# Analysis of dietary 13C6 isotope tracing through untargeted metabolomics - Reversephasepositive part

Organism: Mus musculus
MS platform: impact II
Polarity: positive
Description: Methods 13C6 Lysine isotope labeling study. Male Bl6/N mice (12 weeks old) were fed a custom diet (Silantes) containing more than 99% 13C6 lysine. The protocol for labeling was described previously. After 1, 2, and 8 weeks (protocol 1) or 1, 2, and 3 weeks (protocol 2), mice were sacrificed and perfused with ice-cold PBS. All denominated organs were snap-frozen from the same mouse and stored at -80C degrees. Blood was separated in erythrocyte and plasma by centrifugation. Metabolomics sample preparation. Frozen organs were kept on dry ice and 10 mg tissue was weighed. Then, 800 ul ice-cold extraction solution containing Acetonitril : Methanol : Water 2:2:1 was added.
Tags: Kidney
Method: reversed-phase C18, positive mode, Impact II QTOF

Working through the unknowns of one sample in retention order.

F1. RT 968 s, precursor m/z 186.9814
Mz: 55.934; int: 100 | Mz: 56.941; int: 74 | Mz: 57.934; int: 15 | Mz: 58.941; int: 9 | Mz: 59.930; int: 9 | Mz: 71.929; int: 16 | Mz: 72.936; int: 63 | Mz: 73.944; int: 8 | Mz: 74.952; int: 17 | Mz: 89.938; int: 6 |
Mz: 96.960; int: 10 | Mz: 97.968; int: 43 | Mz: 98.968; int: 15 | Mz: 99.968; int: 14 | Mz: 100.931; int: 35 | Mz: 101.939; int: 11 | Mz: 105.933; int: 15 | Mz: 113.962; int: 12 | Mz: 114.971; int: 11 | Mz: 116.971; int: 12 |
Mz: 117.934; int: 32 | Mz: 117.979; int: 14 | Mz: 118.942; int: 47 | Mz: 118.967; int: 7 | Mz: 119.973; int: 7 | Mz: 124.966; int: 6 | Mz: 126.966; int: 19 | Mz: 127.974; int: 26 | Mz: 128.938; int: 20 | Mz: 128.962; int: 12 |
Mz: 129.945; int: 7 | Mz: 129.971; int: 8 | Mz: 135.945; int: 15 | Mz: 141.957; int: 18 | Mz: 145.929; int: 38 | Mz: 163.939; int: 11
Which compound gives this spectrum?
Likely inorganic or metal-containing ion. (p = 0.80)

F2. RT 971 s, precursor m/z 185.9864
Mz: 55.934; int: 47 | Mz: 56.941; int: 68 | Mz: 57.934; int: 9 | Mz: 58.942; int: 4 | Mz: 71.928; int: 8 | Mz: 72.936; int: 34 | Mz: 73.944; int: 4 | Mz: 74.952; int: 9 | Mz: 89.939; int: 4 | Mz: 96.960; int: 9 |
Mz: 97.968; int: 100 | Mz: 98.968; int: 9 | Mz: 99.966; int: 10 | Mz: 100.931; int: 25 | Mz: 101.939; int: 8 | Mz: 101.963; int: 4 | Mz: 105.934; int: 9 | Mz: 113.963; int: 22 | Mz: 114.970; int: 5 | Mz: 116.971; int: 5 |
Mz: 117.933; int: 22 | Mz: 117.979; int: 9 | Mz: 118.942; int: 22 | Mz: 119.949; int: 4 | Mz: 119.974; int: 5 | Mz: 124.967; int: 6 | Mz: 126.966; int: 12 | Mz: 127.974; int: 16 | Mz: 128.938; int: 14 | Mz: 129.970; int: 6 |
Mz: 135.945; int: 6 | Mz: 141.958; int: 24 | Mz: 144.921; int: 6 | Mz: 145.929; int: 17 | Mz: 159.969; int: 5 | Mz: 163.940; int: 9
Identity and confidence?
Likely inorganic or metal-containing ion. (p = 0.80)

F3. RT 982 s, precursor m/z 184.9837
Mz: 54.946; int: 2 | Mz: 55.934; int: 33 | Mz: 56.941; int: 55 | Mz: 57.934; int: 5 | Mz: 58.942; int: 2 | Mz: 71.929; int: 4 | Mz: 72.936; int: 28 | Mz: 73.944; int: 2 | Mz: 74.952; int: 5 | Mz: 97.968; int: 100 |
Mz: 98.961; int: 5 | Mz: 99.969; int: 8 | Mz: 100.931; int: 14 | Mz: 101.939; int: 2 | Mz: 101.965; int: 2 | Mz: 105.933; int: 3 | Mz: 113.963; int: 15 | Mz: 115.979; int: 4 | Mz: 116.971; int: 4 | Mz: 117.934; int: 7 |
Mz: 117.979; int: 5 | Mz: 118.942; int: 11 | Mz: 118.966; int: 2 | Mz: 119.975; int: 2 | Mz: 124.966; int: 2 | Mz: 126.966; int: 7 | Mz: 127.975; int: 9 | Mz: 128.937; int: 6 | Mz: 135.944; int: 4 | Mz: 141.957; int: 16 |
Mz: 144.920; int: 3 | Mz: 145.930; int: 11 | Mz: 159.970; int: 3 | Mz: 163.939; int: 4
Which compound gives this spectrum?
Likely inorganic or metal-containing ion. (p = 0.80)

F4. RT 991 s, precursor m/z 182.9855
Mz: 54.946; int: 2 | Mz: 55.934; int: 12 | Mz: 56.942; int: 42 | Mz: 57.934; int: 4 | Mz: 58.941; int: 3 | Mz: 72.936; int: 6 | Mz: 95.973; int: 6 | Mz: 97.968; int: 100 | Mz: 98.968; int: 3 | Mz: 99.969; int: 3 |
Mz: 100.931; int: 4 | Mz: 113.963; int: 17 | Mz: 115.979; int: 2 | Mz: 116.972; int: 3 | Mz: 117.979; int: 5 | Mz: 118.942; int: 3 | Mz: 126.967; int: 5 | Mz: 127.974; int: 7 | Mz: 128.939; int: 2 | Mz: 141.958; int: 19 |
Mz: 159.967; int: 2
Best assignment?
Likely inorganic or metal-containing ion. (p = 0.80)

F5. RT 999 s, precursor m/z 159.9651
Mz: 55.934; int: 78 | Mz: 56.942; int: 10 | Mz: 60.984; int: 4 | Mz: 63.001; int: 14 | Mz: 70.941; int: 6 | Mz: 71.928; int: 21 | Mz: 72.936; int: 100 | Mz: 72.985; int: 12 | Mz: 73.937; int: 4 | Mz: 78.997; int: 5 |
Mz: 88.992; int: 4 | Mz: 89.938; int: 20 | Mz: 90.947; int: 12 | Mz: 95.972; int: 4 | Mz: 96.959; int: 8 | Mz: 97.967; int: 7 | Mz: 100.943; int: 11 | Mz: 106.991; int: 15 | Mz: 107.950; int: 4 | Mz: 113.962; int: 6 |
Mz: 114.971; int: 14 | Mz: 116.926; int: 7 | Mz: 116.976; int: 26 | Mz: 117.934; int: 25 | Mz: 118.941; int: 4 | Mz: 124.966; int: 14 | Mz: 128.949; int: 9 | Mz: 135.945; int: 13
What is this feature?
Likely inorganic or metal-containing ion. (p = 0.80)

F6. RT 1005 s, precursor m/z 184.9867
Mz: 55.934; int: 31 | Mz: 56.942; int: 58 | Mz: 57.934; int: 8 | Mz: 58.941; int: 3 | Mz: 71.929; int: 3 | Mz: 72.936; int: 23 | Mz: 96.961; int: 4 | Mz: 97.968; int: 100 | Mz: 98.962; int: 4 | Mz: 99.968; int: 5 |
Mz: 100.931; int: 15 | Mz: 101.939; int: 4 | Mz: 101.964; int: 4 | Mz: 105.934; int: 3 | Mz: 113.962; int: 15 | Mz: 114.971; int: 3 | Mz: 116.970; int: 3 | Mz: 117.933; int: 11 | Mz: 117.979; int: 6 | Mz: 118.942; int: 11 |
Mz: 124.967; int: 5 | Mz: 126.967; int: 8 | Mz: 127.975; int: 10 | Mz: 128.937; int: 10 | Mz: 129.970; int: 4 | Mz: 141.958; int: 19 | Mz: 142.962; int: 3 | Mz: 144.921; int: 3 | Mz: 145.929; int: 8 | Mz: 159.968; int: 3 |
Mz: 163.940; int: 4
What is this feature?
Likely inorganic or metal-containing ion. (p = 0.80)

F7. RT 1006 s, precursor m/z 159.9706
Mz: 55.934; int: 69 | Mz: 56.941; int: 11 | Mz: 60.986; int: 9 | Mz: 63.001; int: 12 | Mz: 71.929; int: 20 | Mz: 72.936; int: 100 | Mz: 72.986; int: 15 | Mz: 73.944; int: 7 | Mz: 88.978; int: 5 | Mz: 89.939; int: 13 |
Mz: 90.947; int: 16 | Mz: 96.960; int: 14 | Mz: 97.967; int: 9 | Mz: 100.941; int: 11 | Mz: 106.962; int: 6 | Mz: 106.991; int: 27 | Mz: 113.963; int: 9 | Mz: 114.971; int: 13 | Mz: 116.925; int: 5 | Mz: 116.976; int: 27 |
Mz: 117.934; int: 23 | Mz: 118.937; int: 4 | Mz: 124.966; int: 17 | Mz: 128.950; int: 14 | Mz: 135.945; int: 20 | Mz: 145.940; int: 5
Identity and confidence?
Likely inorganic or metal-containing ion. (p = 0.80)

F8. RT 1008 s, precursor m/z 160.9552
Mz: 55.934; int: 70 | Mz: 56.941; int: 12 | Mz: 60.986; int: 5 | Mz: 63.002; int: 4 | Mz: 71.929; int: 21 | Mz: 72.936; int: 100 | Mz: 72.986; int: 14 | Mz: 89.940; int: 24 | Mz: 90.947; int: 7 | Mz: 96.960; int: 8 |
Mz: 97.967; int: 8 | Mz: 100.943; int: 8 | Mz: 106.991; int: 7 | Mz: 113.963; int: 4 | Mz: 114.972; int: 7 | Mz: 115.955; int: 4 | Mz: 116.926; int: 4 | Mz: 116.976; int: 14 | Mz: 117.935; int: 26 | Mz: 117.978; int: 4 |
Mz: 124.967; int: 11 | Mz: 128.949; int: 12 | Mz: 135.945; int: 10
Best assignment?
Likely inorganic or metal-containing ion. (p = 0.80)

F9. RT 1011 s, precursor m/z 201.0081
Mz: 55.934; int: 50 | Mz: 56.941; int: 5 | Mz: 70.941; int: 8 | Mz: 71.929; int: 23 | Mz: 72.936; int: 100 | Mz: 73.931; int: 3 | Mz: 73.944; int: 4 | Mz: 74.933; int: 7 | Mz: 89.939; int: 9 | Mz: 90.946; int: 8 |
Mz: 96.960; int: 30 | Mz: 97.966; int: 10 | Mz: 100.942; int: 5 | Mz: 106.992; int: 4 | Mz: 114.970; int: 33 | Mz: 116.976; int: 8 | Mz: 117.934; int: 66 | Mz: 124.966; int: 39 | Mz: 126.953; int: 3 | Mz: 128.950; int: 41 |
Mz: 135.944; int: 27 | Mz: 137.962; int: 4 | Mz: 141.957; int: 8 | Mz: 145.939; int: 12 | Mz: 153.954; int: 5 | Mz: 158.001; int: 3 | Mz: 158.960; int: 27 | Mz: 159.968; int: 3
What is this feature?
Likely inorganic or metal-containing ion. (p = 0.80)

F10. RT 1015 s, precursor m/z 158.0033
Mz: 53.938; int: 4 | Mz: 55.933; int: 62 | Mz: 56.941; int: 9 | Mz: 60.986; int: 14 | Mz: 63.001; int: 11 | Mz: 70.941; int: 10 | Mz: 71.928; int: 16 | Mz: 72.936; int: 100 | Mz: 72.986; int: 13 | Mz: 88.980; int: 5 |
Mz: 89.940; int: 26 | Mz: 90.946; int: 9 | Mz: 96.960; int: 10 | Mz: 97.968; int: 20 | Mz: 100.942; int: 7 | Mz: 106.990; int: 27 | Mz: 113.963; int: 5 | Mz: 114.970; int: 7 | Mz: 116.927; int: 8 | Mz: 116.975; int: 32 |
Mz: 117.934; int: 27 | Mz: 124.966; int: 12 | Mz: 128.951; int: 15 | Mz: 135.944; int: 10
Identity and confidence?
Likely inorganic or metal-containing ion. (p = 0.80)

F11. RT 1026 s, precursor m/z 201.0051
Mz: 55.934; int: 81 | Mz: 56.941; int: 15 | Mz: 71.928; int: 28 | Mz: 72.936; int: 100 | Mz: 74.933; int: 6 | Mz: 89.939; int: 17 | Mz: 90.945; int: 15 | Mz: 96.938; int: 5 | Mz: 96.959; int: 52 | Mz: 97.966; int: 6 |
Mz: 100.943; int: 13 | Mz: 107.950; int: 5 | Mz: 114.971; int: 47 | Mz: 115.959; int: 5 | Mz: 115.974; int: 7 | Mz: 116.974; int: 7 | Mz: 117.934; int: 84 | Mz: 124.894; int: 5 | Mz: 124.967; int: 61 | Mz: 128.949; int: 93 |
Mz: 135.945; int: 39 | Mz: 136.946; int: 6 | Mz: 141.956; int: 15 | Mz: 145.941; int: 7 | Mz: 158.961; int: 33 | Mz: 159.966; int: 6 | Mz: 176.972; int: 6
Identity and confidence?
Likely inorganic or metal-containing ion. (p = 0.80)

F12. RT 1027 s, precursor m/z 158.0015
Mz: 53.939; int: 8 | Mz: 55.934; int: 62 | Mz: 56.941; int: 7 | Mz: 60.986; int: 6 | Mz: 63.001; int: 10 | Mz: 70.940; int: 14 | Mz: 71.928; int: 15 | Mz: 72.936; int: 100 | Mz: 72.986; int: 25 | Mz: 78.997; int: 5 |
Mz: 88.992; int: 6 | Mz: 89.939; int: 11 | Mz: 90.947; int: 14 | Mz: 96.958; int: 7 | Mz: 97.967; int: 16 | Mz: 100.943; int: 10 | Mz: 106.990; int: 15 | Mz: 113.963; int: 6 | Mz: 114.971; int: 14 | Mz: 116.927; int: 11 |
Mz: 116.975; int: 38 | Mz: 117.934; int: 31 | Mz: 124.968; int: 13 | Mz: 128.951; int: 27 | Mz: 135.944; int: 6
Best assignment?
Likely inorganic or metal-containing ion. (p = 0.80)

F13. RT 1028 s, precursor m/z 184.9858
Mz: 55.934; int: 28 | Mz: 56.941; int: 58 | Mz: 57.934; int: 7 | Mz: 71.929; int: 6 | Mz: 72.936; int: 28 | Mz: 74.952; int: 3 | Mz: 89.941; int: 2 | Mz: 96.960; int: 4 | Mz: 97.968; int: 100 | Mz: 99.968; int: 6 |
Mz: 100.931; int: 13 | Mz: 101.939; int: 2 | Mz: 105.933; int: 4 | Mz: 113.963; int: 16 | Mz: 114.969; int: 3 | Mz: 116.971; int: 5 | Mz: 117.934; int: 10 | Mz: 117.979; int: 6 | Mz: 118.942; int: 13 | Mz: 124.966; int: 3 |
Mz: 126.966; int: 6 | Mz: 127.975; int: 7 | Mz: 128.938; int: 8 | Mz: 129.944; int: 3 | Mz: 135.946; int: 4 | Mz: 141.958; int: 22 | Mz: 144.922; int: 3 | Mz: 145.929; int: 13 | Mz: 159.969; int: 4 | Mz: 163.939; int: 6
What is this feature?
Likely inorganic or metal-containing ion. (p = 0.80)

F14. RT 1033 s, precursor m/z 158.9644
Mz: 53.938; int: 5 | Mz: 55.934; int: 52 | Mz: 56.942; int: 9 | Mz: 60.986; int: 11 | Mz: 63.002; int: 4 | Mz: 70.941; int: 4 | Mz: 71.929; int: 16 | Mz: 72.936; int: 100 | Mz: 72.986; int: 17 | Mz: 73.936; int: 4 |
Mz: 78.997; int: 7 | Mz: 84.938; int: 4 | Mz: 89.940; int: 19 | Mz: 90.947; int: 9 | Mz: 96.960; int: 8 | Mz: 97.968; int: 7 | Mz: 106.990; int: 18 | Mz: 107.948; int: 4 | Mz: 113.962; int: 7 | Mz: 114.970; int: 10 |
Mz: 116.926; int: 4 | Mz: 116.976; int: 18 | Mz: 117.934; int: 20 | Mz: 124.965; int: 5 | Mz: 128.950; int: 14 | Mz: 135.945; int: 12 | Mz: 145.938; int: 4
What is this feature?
Likely inorganic or metal-containing ion. (p = 0.80)

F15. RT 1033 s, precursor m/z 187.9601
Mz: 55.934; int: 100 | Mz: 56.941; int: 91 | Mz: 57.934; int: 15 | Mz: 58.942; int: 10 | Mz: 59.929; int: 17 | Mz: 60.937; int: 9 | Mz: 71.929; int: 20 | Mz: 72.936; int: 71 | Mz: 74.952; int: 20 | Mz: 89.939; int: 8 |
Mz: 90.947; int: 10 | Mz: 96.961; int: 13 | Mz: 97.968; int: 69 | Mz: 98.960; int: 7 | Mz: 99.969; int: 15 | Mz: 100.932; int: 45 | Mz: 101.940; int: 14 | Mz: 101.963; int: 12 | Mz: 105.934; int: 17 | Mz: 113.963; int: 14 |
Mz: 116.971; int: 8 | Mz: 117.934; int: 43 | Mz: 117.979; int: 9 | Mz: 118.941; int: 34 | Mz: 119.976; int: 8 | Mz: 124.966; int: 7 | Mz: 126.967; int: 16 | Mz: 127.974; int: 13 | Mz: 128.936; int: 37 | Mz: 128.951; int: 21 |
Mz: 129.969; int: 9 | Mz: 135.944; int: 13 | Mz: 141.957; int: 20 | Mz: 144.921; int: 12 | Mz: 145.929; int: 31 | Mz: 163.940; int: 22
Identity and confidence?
Likely inorganic or metal-containing ion. (p = 0.80)

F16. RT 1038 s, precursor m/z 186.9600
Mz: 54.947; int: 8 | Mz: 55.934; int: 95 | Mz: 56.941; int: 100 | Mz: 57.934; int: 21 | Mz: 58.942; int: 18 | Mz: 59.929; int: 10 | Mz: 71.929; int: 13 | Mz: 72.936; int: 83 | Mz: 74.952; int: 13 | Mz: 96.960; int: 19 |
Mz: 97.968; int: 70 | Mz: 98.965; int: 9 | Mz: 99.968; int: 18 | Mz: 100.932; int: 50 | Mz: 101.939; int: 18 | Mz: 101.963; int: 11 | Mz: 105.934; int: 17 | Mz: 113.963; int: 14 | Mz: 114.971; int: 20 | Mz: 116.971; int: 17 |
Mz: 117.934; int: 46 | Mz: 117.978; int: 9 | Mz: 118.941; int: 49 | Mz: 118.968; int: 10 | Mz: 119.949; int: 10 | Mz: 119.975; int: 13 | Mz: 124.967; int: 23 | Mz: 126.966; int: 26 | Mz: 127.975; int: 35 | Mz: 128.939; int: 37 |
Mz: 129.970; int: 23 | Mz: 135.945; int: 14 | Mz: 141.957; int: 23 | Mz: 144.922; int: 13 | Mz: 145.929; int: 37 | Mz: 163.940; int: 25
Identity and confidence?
Likely inorganic or metal-containing ion. (p = 0.80)
